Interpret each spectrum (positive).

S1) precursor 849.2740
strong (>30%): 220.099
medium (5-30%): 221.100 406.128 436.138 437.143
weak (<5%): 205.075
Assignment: Likely Noscapine, COc1ccc2c(c1OC)C(=O)OC2C1c2c(cc3c(c2OC)OCO3)CCN1C or a close isomer (C22H23NO7, [2M+Na]+). This ion alone may not settle the call. Confidence 0.76. tR 3.8 min.
Annotated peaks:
220.099 C12H14NO3+

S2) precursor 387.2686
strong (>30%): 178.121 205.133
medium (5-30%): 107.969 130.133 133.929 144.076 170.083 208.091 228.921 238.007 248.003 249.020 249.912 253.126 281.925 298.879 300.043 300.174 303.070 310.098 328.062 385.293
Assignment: Ion formula probably C20H36N4NaO2+. This scan alone may not settle the call. Much of the strong signal is not assigned to this ion. tR 3.9 min.

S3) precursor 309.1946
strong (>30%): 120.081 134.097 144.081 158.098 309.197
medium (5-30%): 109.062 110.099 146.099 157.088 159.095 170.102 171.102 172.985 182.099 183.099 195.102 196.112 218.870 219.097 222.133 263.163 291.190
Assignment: Ion formula C20H25N2O+; adduct and structure open. Much of the strong signal is not assigned to this ion. tR 3.4 min.

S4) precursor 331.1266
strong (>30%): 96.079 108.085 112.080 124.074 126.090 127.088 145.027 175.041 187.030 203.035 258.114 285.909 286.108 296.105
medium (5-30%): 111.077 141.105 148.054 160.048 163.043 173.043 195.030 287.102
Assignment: Likely 1-[2-(2-oxochromen-7-yl)oxyacetyl]piperidine-4-carboxamide, NC(=O)C1CCN(C(=O)COc2ccc3ccc(=O)oc3c2)CC1 or a close isomer (C17H18N2O5, [M+H]+). Confidence 0.74. tR 3.6 min.
Annotated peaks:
287.102 C15H15N2O4+ loss of C2H4O
286.108 C16H16NO4+ loss of CH3NO
258.114 C15H16NO3+ loss of C2H3NO2
203.035 C11H7O4+ loss of C6H12N2O
195.030 C9H7O5+ loss of C8H12N2
175.041 C10H7O3+ loss of C7H12N2O2
173.043 C7H9O5+ loss of C10H10N2
145.027 C4H5N2O4+ loss of C13H14O
127.088 C6H11N2O+
126.090 C7H12NO+
124.074 C7H10NO+
Structure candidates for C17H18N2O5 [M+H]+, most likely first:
1-[2-(2-oxochromen-7-yl)oxyacetyl]piperidine-4-carboxamide, NC(=O)C1CCN(C(=O)COc2ccc3ccc(=O)oc3c2)CC1 (0.34)
1-[2-(2-oxochromen-7-yl)oxyacetyl]piperidine-2-carboxamide, NC(=O)C1CCCCN1C(=O)COc1ccc2ccc(=O)oc2c1 (0.10)
not listed (0.56)

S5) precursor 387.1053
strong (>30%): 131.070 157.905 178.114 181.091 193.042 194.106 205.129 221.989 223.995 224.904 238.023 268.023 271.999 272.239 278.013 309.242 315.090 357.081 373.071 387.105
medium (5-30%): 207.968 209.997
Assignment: Ion formula probably C18H20NaO8+. This ion alone may not settle the call. Much of the strong signal is not assigned to this ion. tR 3.7 min.

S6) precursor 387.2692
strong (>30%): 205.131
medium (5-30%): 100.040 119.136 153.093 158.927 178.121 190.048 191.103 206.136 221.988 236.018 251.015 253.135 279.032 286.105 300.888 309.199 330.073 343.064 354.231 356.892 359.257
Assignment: Ion formula probably C20H36N4NaO2+. This scan alone may not settle the call. Confidence 0.60. tR 3.8 min.
Annotated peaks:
205.131 C10H18N2NaO+ loss of C10H18N2O
153.093 C9H13O2+
100.040 C4H6NO2+

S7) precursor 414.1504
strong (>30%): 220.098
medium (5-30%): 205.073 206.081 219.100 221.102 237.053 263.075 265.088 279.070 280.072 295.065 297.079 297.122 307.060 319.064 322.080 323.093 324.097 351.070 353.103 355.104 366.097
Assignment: Tentatively Noscapine, COc1ccc2c(c1OC)C(=O)OC2C1c2c(cc3c(c2OC)OCO3)CCN1C (C22H23NO7, [M+H]+). Confidence 0.56. tR 3.7 min.
Annotated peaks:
366.097 C20H16NO6+ loss of C2H8O
353.103 C20H17O6+ loss of C2H7NO
323.093 C19H15O5+ loss of C3H9NO2
319.064 C19H11O5+ loss of C3H13NO2
265.088 C17H13O3+ loss of C5H11NO4
237.053 C15H9O3+ loss of C7H15NO4
220.098 C12H14NO3+ loss of C10H10O4
219.100 C13H15O3+ loss of C9H9NO4
206.081 C11H12NO3+
205.073 C8H13O6+
Structure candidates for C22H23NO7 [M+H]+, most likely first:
Noscapine, COc1ccc2c(c1OC)C(=O)OC2C1c2c(cc3c(c2OC)OCO3)CCN1C (0.56)
COc1ccc2c(c1OC)C(C1c3c(cc4c(c3OC)OCO4)CCN1C)OC2=O (0.20)
COc1c(CO)ccc2c1C(=O)OC2C1c2c(cc3c(c2OC)OCO3)CCN1C (0.03)
not listed (0.21)

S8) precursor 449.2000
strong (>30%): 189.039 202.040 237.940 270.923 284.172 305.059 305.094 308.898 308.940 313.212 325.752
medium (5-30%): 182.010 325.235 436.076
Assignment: Ion formula C24H30N2NaO5+; adduct and structure open. This ion alone may not settle the call. tR 3.9 min.

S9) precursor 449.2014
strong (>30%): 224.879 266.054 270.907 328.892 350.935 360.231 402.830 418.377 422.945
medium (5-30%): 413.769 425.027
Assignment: Ion formula C24H30N2NaO5+; adduct and structure open. This ion alone may not settle the call. Much of the strong signal is not assigned to this ion. tR 3.9 min.

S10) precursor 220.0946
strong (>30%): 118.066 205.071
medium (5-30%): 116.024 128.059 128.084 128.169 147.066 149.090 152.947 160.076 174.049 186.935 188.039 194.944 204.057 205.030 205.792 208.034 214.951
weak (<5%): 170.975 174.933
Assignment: Ion formula C12H14NO3+; adduct and structure open. May be an in-source fragment. tR 3.8 min.

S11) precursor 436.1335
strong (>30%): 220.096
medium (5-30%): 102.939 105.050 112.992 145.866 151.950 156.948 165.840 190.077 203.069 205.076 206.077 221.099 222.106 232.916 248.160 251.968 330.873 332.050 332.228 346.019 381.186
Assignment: Likely Noscapine, COc1ccc2c(c1OC)C(=O)OC2C1c2c(cc3c(c2OC)OCO3)CCN1C or a close isomer (C22H23NO7, [M+Na]+). Confidence 0.88. tR 3.8 min.
Annotated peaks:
332.050 C17H11NNaO5+ loss of C5H12O2
Structure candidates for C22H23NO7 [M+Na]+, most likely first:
Noscapine, COc1ccc2c(c1OC)C(=O)OC2C1c2c(cc3c(c2OC)OCO3)CCN1C (0.36)
COc1ccc2c(c1OC)C(C1c3c(cc4c(c3OC)OCO4)CCN1C)OC2=O (0.16)
COc1c(CO)ccc2c1C(=O)OC2C1c2c(cc3c(c2OC)OCO3)CCN1C (0.05)
COc1cc2c(cc1OC)C(C1c3c(cc4c(c3OC)OCO4)CCN1C)OC2=O (0.04)
COc1ccc2c(c1OC)C(=O)OC2C1Cc2c(cc3c(c2OC)OCO3)CN1C (0.03)
not listed (0.36)

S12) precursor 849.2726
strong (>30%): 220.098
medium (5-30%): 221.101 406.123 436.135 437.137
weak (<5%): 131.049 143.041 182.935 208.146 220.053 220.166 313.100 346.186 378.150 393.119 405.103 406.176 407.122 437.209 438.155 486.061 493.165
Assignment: Likely Noscapine, COc1ccc2c(c1OC)C(=O)OC2C1c2c(cc3c(c2OC)OCO3)CCN1C or a close isomer (C22H23NO7, [2M+Na]+). This ion alone may not settle the call. Confidence 0.88. tR 3.8 min.
Annotated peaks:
220.098 C12H14NO3+

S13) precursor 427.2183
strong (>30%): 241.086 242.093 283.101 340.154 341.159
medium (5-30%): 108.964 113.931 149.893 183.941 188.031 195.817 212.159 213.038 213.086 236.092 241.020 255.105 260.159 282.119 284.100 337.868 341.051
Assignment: Tentatively Cc1coc2c(C)c3oc(=O)c(CCC(=O)NCCCN4CCOCC4)c(C)c3cc12 or a related isomer (C24H30N2O5, [M+H]+). Class: Coumarins and derivatives. Confidence 0.56. tR 3.6 min.
Annotated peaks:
340.154 C20H22NO4+ loss of C4H9NO
255.105 C16H15O3+ loss of C8H16N2O2
241.086 C15H13O3+ loss of C9H18N2O2
236.092 C12H14NO4+ loss of C12H17NO
213.086 C9H13N2O4+
Structure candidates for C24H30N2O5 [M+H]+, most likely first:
Cc1coc2c(C)c3oc(=O)c(CCC(=O)NCCCN4CCOCC4)c(C)c3cc12 (0.34)
Cc1oc2cc3oc(=O)c(CCC(=O)NCCCN4CCOCC4)c(C)c3cc2c1C (0.12)
not listed (0.54)

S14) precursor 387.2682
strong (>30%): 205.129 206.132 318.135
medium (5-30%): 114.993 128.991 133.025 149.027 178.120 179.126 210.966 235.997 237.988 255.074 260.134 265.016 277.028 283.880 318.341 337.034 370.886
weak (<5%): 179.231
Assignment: Ion formula probably C20H36N4NaO2+. This scan alone may not settle the call. Much of the strong signal is not assigned to this ion. tR 3.9 min.

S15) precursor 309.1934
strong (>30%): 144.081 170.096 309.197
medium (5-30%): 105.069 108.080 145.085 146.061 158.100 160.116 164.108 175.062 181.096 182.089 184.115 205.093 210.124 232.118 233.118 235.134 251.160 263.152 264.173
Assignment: Ion formula C20H25N2O+; adduct and structure open. This scan alone may not settle the call. Much of the strong signal is not assigned to this ion. tR 3.4 min.

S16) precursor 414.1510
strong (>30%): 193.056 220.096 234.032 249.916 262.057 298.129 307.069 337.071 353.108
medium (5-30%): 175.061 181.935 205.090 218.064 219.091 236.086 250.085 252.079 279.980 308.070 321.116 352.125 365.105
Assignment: Tentatively Noscapine, COc1ccc2c(c1OC)C(=O)OC2C1c2c(cc3c(c2OC)OCO3)CCN1C (C22H23NO7, [M+H]+). Confidence 0.56. tR 3.6 min.
Annotated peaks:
365.105 C21H17O6+ loss of CH7NO
337.071 C19H13O6+ loss of C3H11NO
321.116 C20H17O4+ loss of C2H7NO3
298.129 C14H20NO6+ loss of C8H4O
250.085 C16H12NO2+ loss of C6H12O5
220.096 C12H14NO3+ loss of C10H10O4
218.064 C8H12NO6+ loss of C14H12O
175.061 C7H11O5+
Structure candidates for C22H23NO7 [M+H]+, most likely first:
Noscapine, COc1ccc2c(c1OC)C(=O)OC2C1c2c(cc3c(c2OC)OCO3)CCN1C (0.56)
COc1ccc2c(c1OC)C(C1c3c(cc4c(c3OC)OCO4)CCN1C)OC2=O (0.03)
not listed (0.41)

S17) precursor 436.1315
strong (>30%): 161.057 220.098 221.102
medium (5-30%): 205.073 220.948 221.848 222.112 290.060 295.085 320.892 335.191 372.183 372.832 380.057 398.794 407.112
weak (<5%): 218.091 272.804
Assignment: Tentatively Noscapine, COc1ccc2c(c1OC)C(=O)OC2C1c2c(cc3c(c2OC)OCO3)CCN1C or a related isomer (C22H23NO7, [M+Na]+). This scan alone may not settle the call. Confidence 0.67. tR 3.8 min.
Annotated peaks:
407.112 C21H20NaO7+ loss of CH3N
220.098 C12H14NO3+
205.073 C8H13O6+
161.057 C8H10NaO2+
Structure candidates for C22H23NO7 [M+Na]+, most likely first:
Noscapine, COc1ccc2c(c1OC)C(=O)OC2C1c2c(cc3c(c2OC)OCO3)CCN1C (0.23)
COc1ccc2c(c1OC)C(C1c3c(cc4c(c3OC)OCO4)CCN1C)OC2=O (0.05)
not listed (0.72)

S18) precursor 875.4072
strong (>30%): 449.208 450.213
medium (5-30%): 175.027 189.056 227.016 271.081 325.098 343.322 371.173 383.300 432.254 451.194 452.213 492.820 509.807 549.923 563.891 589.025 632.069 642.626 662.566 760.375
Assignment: Likely formula C24H30N2O5 ([2M+Na]+, ion C48H60N4NaO10+). This ion alone may not settle the call. Confidence 0.79. tR 3.9 min.
Annotated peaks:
343.322 C21H43O3+
189.056 C11H9O3+

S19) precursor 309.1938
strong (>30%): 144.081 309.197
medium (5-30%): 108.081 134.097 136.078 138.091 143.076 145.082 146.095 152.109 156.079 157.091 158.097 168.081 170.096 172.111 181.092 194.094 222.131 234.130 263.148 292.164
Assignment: Ion formula probably C20H25N2O+. tR 3.5 min.

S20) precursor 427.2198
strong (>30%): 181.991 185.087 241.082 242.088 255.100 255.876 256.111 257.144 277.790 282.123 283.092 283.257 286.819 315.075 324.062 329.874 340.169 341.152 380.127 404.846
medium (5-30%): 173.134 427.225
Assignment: Ion formula C24H31N2O5+; adduct and structure open. This scan alone may not settle the call. Much of the strong signal is not assigned to this ion. tR 3.5 min.

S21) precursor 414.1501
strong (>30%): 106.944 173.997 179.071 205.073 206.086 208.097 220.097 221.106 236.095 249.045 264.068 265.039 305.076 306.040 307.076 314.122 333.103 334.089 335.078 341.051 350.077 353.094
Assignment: Tentatively Noscapine, COc1ccc2c(c1OC)C(=O)OC2C1c2c(cc3c(c2OC)OCO3)CCN1C (C22H23NO7, [M+H]+). This scan alone may not settle the call. Confidence 0.52. tR 3.6 min.
Annotated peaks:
264.068 C16H10NO3+ loss of C6H14O4
236.095 C12H14NO4+ loss of C10H10O3
220.097 C12H14NO3+ loss of C10H10O4
208.097 C11H14NO3+
205.073 C8H13O6+
179.071 C10H11O3+
Structure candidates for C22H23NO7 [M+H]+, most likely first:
Noscapine, COc1ccc2c(c1OC)C(=O)OC2C1c2c(cc3c(c2OC)OCO3)CCN1C (0.52)
COc1ccc2c(c1OC)C(C1c3c(cc4c(c3OC)OCO4)CCN1C)OC2=O (0.17)
COc1c(CO)ccc2c1C(=O)OC2C1c2c(cc3c(c2OC)OCO3)CCN1C (0.03)
not listed (0.28)

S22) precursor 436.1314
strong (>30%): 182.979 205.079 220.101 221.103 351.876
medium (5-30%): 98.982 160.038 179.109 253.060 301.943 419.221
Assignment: Ion formula probably C22H23NNaO7+. This scan alone may not settle the call. Much of the strong signal is not assigned to this ion. tR 3.7 min.

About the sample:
Instrument: maXis
Preparation in this study: Compounds diluted from 10 mM DMSO stock to 10 µM in methanol; Kinetex C18 column, 7 min water-acetonitrile gradient with 0.1% formic acid; maXis qTOF, positive ESI, data-dependent MS/MS.
Run type: standard
Method: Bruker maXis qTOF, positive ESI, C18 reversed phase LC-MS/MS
Material: natural product library compound MLS000876987
Data set: NIH Natural Products Library
MassIVE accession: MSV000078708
